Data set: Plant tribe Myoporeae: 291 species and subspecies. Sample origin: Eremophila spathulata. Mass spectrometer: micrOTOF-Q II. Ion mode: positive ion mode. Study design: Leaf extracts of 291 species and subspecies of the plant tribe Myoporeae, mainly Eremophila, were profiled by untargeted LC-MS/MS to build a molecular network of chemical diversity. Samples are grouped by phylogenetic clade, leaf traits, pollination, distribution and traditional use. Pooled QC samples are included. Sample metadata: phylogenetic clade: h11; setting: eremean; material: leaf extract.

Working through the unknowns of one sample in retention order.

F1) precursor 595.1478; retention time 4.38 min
LESS ABUNDANT (8-33%):
355.082 [C19H15O7+] / 379.081 [C21H15O7+] / 421.096 / 427.099 / 458.122 / 481.120 / 499.125 [C25H23O11+ (loss of C5H4O2)] / 559.142 / 577.155
ABUNDANT (>33%):
409.092 [C22H17O8+] / 439.107 [C23H19O9+] / 457.112 [C23H21O10+] / 475.127 [C23H23O11+] / 541.136 [C27H25O12+ (loss of C3H2O)]
Assignment: Tentative composition C30H27O13+. This spectrum alone may not be enough to confirm it.
Candidates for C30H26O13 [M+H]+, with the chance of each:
17% Tiliroside, O=C(C=Cc1ccc(O)cc1)OCC1OC(Oc2c(-c3ccc(O)cc3)oc3cc(O)cc(O)c3c2=O)C(O)C(O)C1O
83% something else

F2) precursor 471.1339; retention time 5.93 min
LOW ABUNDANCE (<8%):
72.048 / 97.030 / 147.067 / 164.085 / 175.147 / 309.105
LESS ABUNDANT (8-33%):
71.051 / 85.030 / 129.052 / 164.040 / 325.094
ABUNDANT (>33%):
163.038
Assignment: Reads as metal adduct ion.

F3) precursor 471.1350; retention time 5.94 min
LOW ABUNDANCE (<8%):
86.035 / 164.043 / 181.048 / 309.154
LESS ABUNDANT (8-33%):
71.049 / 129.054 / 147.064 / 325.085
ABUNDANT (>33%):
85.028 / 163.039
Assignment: Reads as metal adduct ion.

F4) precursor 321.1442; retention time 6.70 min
LOW ABUNDANCE (<8%):
79.060 / 143.119 [C7H15N2O+] / 147.069 / 147.129 / 160.075 [C10H10NO+] / 195.077 [C9H11N2O3+]
LESS ABUNDANT (8-33%):
144.080 [C10H10N+]
ABUNDANT (>33%):
134.097 [C9H12N+] / 146.061 [C9H8NO+] / 188.071 [C11H10NO2+]
Assignment: Tentative composition C16H21N2O5+.

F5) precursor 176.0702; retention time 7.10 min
LESS ABUNDANT (8-33%):
79.055 [C6H7+ (loss of C4H3NO2)] / 115.053 [C9H7+ (loss of CH3NO2)] / 118.045 / 129.037 / 134.037
ABUNDANT (>33%):
77.039 [C6H5+ (loss of C4H5NO2)] / 89.039 [C7H5+ (loss of C3H5NO2)] / 91.054 [C7H7+ (loss of C3H3NO2)] / 103.055 [C8H7+ (loss of C2H3NO2)] / 105.069 [C8H9+ (loss of C2HNO2)] / 117.033 [C8H5O+ (loss of C2H5NO)] / 131.047 / 133.066 [C9H9O+ (loss of HNCO)] / 161.059
Assignment: Tentative composition C10H10NO2+.

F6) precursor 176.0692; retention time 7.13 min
LESS ABUNDANT (8-33%):
79.053 [C6H7+ (loss of C4H3NO2)] / 91.054 [C7H7+ (loss of C3H3NO2)] / 115.056 [C9H7+ (loss of CH3NO2)] / 117.032 [C8H5O+ (loss of C2H5NO)] / 118.040 / 134.066
ABUNDANT (>33%):
77.038 [C6H5+ (loss of C4H5NO2)] / 89.039 [C7H5+ (loss of C3H5NO2)] / 103.054 [C8H7+ (loss of C2H3NO2)] / 105.070 [C8H9+ (loss of C2HNO2)] / 129.035 [C9H5O+ (loss of CH5NO)] / 131.049 [C9H7O+ (loss of CH3NO)] / 133.065 [C9H9O+ (loss of HNCO)] / 161.061
Assignment: Tentative composition C10H10NO2+.

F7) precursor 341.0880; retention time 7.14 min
LOW ABUNDANCE (<8%):
129.070 [C10H9+] / 209.102 / 277.084
LESS ABUNDANT (8-33%):
107.051 [C7H7O+] / 119.050 [C8H7O+] / 131.049 [C9H7O+] / 137.059 [C8H9O2+] / 148.047 / 159.045 [C10H7O2+] / 175.044 / 251.102 / 295.092
ABUNDANT (>33%):
147.044 [C9H7O2+] / 177.056 [C10H9O3+]
Assignment: C15H17O9+; most likely C15H16O9 as [M+H]+. No structure assigned.

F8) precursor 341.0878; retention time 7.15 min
LOW ABUNDANCE (<8%):
131.048 [C9H7O+] / 149.058 [C9H9O2+] / 165.055 [C9H9O3+] / 247.061 [C13H11O5+ (loss of C2H6O4)] / 251.103
LESS ABUNDANT (8-33%):
107.049 [C7H7O+] / 137.063 / 148.050 / 159.044 [C10H7O2+] / 175.040 [C10H7O3+] / 209.096 / 295.095
ABUNDANT (>33%):
147.044 [C9H7O2+] / 177.054 [C10H9O3+]
Assignment: C15H17O9+; most likely C15H16O9 as [M+H]+. No structure assigned.

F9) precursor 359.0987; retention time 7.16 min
LOW ABUNDANCE (<8%):
91.054 [C7H7+] / 119.053 / 150.062 / 159.044 [C10H7O2+] / 178.054 / 195.068
LESS ABUNDANT (8-33%):
121.064 [C8H9O+] / 148.046 / 165.054 [C9H9O3+]
ABUNDANT (>33%):
147.044 [C9H7O2+] / 149.061 [C9H9O2+] / 177.054 [C10H9O3+]
Assignment: Tentative composition C15H19O10+. Another ion of the same compound would help confirm this.

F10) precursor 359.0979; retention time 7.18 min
LOW ABUNDANCE (<8%):
119.049 [C8H7O+] / 159.047 / 178.057 / 195.069
LESS ABUNDANT (8-33%):
121.067 [C8H9O+] / 148.047 / 149.059 [C9H9O2+] / 165.057
ABUNDANT (>33%):
147.044 [C9H7O2+] / 177.054 [C10H9O3+]
Assignment: Tentative composition C15H19O10+. Another ion of the same compound would help confirm this.

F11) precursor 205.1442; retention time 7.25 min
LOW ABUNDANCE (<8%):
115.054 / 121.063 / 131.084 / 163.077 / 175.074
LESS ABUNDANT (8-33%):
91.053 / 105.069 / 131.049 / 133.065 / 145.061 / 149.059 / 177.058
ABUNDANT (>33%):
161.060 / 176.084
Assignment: Tentative composition C10H21O4+. This spectrum alone may not be enough to confirm it. Much of the strong signal is not assigned to this ion.

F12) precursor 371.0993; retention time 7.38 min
LOW ABUNDANCE (<8%):
131.051 [C9H7O+] / 201.052 [C12H9O3+] / 221.063 [C8H13O7+] / 257.063 [C11H13O7+] / 353.103
LESS ABUNDANT (8-33%):
137.058 [C8H9O2+] / 145.027 [C9H5O2+] / 159.043 [C10H7O2+] / 178.060 / 279.099 / 307.096 / 325.110
ABUNDANT (>33%):
175.037 [C10H7O3+] / 177.054 [C10H9O3+]
Assignment: Tentative composition C16H19O10+. This scan alone may not settle the call.

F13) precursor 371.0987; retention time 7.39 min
LOW ABUNDANCE (<8%):
235.064 / 237.088 / 281.115 / 297.111
LESS ABUNDANT (8-33%):
137.058 [C8H9O2+] / 145.028 [C9H5O2+] / 159.043 [C10H7O2+] / 178.055 / 247.072 / 279.098 / 307.096 / 325.110
ABUNDANT (>33%):
175.039 [C10H7O3+] / 177.056 [C10H9O3+]
Assignment: Tentative composition C16H19O10+. This scan alone may not settle the call.

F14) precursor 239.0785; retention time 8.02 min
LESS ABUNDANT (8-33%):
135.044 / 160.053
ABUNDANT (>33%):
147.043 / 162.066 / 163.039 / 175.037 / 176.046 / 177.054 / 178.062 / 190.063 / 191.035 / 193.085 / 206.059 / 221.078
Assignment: Likely calcium adduct ion: CaC8H18NO3Na+.

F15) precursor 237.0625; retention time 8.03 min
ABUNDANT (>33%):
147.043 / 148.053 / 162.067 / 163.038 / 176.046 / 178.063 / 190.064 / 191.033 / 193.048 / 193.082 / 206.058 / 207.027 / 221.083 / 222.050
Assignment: Likely calcium adduct ion: CaC7H17O6+.

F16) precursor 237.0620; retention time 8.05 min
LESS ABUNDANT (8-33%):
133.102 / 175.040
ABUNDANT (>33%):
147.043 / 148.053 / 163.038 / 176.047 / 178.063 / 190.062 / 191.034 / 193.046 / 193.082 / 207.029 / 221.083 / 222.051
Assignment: Likely calcium adduct ion: CaC7H17O6+.

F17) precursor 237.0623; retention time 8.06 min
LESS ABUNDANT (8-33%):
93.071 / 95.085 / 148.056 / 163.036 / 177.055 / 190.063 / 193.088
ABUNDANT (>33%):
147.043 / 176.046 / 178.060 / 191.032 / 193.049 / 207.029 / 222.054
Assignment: Likely calcium adduct ion: CaC7H17O6+.

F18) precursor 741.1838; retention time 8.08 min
LESS ABUNDANT (8-33%):
178.056 / 409.096 [C15H21O13+] / 428.106 / 445.109 [C22H21O10+] / 651.191 [C30H35O16+ (loss of C2H2O4)] / 657.158 [C28H33O18+ (loss of C4H4O2)] / 687.157 [C32H31O17+ (loss of 3 H2O)] / 688.182 / 705.181 / 706.190 / 723.189 / 724.187
ABUNDANT (>33%):
177.054 [C10H9O3+] / 427.100 [C22H19O9+]
Assignment: Tentative composition C32H37O20+.

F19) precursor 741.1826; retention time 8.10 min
LOW ABUNDANCE (<8%):
511.129
LESS ABUNDANT (8-33%):
178.053 / 409.094 / 428.106 / 445.113 / 603.156 [C25H31O17+] / 651.159 [C29H31O17+ (loss of C3H6O3)] / 687.169 [C29H35O19+ (loss of C3H2O)] / 705.181 / 706.181 / 723.190 / 724.192
ABUNDANT (>33%):
177.055 [C10H9O3+] / 427.102 [C22H19O9+]
Assignment: Tentative composition C32H37O20+.

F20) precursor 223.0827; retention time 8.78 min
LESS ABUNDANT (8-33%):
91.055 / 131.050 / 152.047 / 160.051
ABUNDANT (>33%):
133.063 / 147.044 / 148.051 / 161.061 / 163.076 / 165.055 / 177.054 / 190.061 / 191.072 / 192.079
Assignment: Likely calcium adduct ion: CaC7H19O5+.

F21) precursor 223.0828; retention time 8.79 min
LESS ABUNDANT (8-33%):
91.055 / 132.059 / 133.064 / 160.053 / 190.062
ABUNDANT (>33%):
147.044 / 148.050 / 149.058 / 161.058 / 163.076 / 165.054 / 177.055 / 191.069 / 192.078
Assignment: Likely calcium adduct ion: CaC7H19O5+.

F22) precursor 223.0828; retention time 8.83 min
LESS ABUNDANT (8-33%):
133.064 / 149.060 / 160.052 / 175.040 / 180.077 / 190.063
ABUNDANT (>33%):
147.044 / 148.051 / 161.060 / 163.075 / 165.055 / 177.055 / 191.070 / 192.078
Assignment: Likely calcium adduct ion: CaC7H19O5+.

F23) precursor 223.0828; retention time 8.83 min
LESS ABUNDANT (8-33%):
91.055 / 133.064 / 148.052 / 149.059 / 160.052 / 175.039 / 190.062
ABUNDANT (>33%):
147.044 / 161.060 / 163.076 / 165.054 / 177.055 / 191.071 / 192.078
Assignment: Likely calcium adduct ion: CaC7H19O5+.

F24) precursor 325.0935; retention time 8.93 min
LOW ABUNDANCE (<8%):
175.041 / 178.062 / 193.099 / 261.087
LESS ABUNDANT (8-33%):
103.053 [C8H7+] / 132.052 / 159.046 [C10H7O2+] / 177.055 [C10H9O3+]
ABUNDANT (>33%):
131.050 [C9H7O+]
Assignment: C15H17O8+; most likely C15H16O8 as [M+H]+. No structure assigned.

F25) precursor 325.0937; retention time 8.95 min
LOW ABUNDANCE (<8%):
91.052 [C7H7+] / 178.061 / 193.099 / 233.096 / 261.090 / 279.103
LESS ABUNDANT (8-33%):
103.055 [C8H7+] / 132.053 / 159.044 [C10H7O2+] / 175.038 [C10H7O3+]
ABUNDANT (>33%):
131.049 [C9H7O+] / 177.054 [C10H9O3+]
Assignment: C15H17O8+; most likely C15H16O8 as [M+H]+. No structure assigned.

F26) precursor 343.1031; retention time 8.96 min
LOW ABUNDANCE (<8%):
91.055 [C7H7+] / 103.049 / 107.047 / 132.057 / 150.062 / 251.109 / 325.128
LESS ABUNDANT (8-33%):
81.071 [C6H9+] / 178.060 / 195.067 [C10H11O4+]
ABUNDANT (>33%):
121.066 [C8H9O+] / 131.048 [C9H7O+] / 149.059 [C9H9O2+] / 177.055 [C10H9O3+]
Assignment: Tentative composition C15H19O9+.

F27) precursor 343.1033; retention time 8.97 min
LOW ABUNDANCE (<8%):
103.059 / 149.148 / 178.056
LESS ABUNDANT (8-33%):
81.074 / 105.071 [C8H9+] / 122.073 / 131.050 [C9H7O+] / 150.064 / 157.097 / 159.045 [C10H7O2+] / 195.070
ABUNDANT (>33%):
121.066 [C8H9O+] / 149.060 [C9H9O2+] / 177.054 [C10H9O3+]
Assignment: Tentative composition C15H19O9+.

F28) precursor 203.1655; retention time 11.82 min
LESS ABUNDANT (8-33%):
67.055 [C5H7+] / 81.068 [C6H9+] / 91.055 [C7H7+] / 95.083 / 109.102 [C8H13+ (loss of C3H10O3)] / 117.072 / 121.098 / 131.082 / 133.102 [C10H13+ (loss of CH10O3)] / 145.103 / 160.137
ABUNDANT (>33%):
105.070 [C8H9+ (loss of C3H14O3)] / 119.086 [C9H11+ (loss of C2H12O3)] / 147.114
Assignment: The ion is C11H23O3+. This scan alone may not settle the call.

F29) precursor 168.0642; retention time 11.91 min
LOW ABUNDANCE (<8%):
79.019 [C5H3O+ (loss of C3H7NO2)] / 81.034 [C5H5O+ (loss of C3H5NO2)]
LESS ABUNDANT (8-33%):
67.053 [C5H7+] / 77.040 [C6H5+ (loss of C2H5NO3)] / 82.044 / 108.020 / 126.063 / 138.030 / 153.054
ABUNDANT (>33%):
65.039 [C5H5+] / 93.034 [C6H5O+ (loss of C2H5NO2)] / 95.013 [C5H3O2+ (loss of C3H7NO)] / 110.035 / 125.059 [C7H9O2+ (loss of HNCO)]
Assignment: Tentative composition C8H10NO3+.
